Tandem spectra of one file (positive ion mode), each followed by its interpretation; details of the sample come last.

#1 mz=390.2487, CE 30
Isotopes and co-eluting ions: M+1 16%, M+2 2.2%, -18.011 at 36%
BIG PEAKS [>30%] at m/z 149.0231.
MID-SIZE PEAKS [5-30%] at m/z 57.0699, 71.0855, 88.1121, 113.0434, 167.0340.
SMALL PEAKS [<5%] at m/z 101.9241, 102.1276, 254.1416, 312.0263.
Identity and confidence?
Low-mass fragments fit 88.1121 C5H14N+, 71.0855 C5H11+, 57.0699 C4H9+. Elutes at 1060 s.

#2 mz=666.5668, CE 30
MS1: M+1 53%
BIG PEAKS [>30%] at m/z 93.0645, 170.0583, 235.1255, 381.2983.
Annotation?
The ion is C40H76NO6+. A better scan would help confirm this. Elutes at 1060 s.

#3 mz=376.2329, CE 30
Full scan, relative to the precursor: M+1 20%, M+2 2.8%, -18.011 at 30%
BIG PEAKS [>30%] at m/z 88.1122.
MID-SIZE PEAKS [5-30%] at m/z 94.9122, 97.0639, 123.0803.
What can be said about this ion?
Ion formula probably C18H34NO7+. Elutes at 1060 s.
Annotated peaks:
  m/z 123.0803 C8H11O+
  m/z 97.0639 C6H9O+
  m/z 88.1122 C5H14N+

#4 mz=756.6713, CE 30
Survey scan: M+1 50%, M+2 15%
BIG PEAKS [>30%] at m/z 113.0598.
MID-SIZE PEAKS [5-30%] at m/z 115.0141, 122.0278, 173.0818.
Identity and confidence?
Ion formula probably C45H90NO7+. A better scan would help confirm this. Elutes at 1060 s.
Annotated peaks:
  m/z 113.0598 C6H9O2+

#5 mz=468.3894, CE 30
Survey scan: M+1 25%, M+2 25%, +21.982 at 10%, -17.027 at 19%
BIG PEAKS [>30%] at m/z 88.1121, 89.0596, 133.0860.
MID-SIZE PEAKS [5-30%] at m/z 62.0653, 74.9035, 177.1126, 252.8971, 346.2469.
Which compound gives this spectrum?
Ion formula probably C24H54NO7+. Elutes at 1061 s.

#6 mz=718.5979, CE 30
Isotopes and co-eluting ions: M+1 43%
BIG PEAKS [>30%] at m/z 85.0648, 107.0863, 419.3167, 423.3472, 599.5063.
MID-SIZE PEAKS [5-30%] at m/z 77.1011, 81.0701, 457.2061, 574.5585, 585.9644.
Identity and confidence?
Ion formula probably C44H80NO6+. Elutes at 1061 s.
Annotated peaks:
  m/z 599.5063 C42H65NO+•
  m/z 423.3472 C26H47O4+
  m/z 107.0863 C8H11+
  m/z 85.0648 C5H9O+
  m/z 81.0701 C6H9+

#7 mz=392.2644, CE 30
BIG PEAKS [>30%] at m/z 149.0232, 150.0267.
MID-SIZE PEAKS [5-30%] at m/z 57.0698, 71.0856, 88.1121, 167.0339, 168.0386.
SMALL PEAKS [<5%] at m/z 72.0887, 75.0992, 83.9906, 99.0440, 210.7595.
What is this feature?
Ion formula probably C19H38NO7+. This ion alone may not settle the call. The spectrum may be mixed. Elutes at 1062 s.
Annotated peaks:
  m/z 167.0339 C8H7O4+
  m/z 149.0232 C8H5O3+
  m/z 99.0440 C5H7O2+
  m/z 88.1121 C5H14N+
  m/z 71.0856 C5H11+
  m/z 57.0698 C4H9+

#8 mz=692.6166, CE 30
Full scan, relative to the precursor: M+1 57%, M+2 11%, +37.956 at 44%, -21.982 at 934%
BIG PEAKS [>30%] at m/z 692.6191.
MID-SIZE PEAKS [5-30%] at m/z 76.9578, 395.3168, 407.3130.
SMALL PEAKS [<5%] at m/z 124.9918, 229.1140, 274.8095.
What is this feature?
The ion is C41H83NNaO5+. This ion alone may not settle the call. Elutes at 1062 s.

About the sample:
Mass spectrometer: Thermo Orbitrap ID-X Tribrid
Run type: pooled QC
Method: positive mode lipidomics, C18
This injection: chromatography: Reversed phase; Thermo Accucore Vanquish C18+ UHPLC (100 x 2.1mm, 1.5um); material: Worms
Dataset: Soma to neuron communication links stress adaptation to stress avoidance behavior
